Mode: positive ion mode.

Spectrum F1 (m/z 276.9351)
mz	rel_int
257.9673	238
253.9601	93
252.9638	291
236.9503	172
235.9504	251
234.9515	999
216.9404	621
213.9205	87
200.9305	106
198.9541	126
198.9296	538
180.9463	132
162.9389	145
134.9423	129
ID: Likely inorganic or metal-containing ion. (p = 0.80). It comes off at 219 s.

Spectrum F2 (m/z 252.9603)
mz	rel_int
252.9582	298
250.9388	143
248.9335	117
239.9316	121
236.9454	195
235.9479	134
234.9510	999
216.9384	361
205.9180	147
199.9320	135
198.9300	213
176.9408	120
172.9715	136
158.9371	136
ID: Precursor loses H2O to 234.9510, 2 H2O to 216.9384, 3 H2O to 198.9300. It comes off at 237 s.

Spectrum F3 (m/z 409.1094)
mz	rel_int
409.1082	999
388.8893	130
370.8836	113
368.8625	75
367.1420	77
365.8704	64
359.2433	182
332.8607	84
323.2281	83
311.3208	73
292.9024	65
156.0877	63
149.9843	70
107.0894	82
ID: Composition C22H18N4NaOS+; not identified further. Another ion of the same compound would help confirm this. It comes off at 238 s.

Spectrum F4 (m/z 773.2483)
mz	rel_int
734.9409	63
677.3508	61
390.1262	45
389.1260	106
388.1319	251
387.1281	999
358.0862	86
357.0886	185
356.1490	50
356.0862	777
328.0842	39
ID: Tentative composition C44H37N8O2S2+. Class: Thioethers. (p = 0.79). It comes off at 238 s.

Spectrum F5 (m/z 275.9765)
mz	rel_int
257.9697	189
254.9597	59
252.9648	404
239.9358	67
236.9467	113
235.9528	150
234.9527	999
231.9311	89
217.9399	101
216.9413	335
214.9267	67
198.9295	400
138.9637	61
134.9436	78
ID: Likely inorganic or metal-containing ion. (p = 0.80). It comes off at 250 s.

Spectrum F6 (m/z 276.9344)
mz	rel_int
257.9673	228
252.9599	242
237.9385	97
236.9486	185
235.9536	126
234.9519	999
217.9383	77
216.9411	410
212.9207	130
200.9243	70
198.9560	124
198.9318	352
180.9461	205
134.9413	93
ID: Likely inorganic or metal-containing ion. (p = 0.80). It comes off at 261 s.

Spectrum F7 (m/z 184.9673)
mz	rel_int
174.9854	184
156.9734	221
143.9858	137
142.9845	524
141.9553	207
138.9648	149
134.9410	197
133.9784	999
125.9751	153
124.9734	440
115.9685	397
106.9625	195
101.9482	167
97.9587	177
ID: Likely inorganic or metal-containing ion. (p = 0.80). It comes off at 266 s.

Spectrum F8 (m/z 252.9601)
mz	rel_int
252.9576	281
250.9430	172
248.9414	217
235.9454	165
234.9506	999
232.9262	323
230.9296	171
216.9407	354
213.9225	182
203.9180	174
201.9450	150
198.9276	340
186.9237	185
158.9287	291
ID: Precursor loses H2O to 234.9506, 2 H2O to 216.9407, 3 H2O to 198.9276. It comes off at 274 s.

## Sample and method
Mass spectrometer: maXis
Preparation in this study: Tooth scrapings extracted with 2:1:1 methanol-acetonitrile-water, sonicated, dried, redissolved in 80% methanol; UPLC Kinetex C18, maXis Q-TOF, positive ESI, m/z 50-2000, data-dependent MS/MS.
Time: month 3 (visit 3)
Method: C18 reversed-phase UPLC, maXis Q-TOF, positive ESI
Clinical group: chronic periodontitis
Dataset: Periodontitis
